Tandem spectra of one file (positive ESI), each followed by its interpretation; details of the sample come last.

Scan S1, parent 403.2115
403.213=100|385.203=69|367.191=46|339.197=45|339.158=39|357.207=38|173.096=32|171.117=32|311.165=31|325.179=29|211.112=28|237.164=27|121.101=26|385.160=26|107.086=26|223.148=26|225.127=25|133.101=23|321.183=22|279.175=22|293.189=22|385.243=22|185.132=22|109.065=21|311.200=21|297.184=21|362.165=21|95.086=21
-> Ion C23H31O6+, likely [M+H]+ of C23H30O6; structure open. Elutes at 8.0 min.
Possible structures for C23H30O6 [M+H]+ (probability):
CC12CCC3C(CCC4(O)CC(=O)CCC34C=O)C1(O)CCC2C1=CC(=O)OC1 (0.26)
CC12CCC3C(=CCC4CC(O)C(O)CC43C=O)C1(O)CCC2C1=CC(=O)OC1 (0.11)
CC12CCC(=O)C=C1CC(C(=O)O)C1C2C(O)CC2(C)C1CCC21CCC(=O)O1 (0.04)
other (0.59)
Peak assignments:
m/z 95.086 C7H11+
m/z 107.086 C8H11+
m/z 109.065 C7H9O+
m/z 121.101 C9H13+
m/z 133.101 C10H13+
m/z 171.117 C13H15+
m/z 173.096 C12H13O+
m/z 185.132 C14H17+
m/z 211.112 C15H15O+
m/z 223.148 C17H19+
m/z 225.127 C16H17O+
m/z 237.164 C18H21+
m/z 279.175 C20H23O+
m/z 311.165 C20H23O3+
m/z 311.200 C21H27O2+
m/z 325.179 C21H25O3+
m/z 339.158 C21H23O4+
m/z 339.197 C22H27O3+
m/z 357.207 C22H29O4+
m/z 367.191 C23H27O4+
m/z 403.213 C23H31O6+ precursor

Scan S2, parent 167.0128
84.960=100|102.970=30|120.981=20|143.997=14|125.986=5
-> Likely inorganic or metal-containing ion. Elutes at 8.1 min.

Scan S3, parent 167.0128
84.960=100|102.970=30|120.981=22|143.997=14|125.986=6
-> Likely inorganic or metal-containing ion. Elutes at 8.2 min.

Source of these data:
Instrument: Q Exactive
Method: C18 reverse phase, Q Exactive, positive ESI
Run type: pooled QC
Title: Lab ETNP 2017 and 2018
Keywords: DOM, marine metabolomes
